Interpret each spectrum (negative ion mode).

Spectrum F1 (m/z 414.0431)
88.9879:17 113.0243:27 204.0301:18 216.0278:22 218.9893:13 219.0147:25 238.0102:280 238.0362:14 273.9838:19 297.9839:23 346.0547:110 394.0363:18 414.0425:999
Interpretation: Mass differences fit C6H8O6 to 238.0102. Low-mass fragments fit 113.0243 C5H5O3-. CE 20.

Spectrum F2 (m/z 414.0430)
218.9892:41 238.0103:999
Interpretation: Mass differences fit C6H8O6 to 238.0103. Tentative formulas, best first: C14H12N3O12-, score 0.14; C15H16N3O7S2-, score 0.11. CE 40.

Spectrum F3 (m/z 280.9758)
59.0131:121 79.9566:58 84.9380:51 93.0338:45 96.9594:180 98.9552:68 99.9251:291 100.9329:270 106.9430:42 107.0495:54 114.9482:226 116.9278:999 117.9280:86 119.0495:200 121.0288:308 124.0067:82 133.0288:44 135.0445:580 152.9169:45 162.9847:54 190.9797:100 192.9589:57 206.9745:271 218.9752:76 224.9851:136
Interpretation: Reads as inorganic or metal-containing ion. This scan alone may not settle the call. Estimated probability 0.78. CE 50.

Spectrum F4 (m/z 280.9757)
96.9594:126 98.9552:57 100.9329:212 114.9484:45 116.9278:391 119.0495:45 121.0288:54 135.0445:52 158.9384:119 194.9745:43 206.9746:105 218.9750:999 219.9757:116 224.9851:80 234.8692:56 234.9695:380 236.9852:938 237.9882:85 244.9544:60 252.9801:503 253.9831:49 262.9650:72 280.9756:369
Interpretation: Reads as inorganic or metal-containing ion. Estimated probability 0.80. CE 20.

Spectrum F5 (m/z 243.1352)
109.0165:28[C5H3NO2-•] 137.0604:8[C8H9O2-] 173.9258:5 174.9556:6 201.1242:44[C9H17N2O3- loss of C2H2O] 224.9410:19 243.1350:999[precursor]
Interpretation: Ion formula probably C11H19N2O4-. This scan alone may not settle the call. Estimated probability 0.73. CE 10.

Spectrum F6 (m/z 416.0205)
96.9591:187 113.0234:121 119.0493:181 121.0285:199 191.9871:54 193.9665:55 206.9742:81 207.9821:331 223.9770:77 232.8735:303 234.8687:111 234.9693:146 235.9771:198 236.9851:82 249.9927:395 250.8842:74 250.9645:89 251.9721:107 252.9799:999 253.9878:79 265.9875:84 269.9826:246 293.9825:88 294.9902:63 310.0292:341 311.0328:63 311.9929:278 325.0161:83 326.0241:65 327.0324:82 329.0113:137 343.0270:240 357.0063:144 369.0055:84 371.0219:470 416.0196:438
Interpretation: Tentative formulas, best first: C17H10N3O8S-, score 0.29. CE 30.

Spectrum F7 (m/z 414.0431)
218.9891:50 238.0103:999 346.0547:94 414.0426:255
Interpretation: Mass differences fit C6H8O6 to 238.0103. Tentative formulas, best first: C14H12N3O12-, score 0.18. CE 30.

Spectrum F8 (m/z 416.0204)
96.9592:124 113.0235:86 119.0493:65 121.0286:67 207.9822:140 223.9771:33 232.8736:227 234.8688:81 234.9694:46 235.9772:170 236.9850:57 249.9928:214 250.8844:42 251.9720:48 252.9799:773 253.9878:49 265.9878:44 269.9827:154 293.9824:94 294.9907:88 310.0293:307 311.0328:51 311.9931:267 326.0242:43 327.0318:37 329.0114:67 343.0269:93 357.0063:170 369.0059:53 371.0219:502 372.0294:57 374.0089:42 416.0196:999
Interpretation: Tentative formulas, best first: C17H10N3O8S-, score 0.34. CE 25.

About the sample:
Species named by the depositors: Homo sapiens
Project: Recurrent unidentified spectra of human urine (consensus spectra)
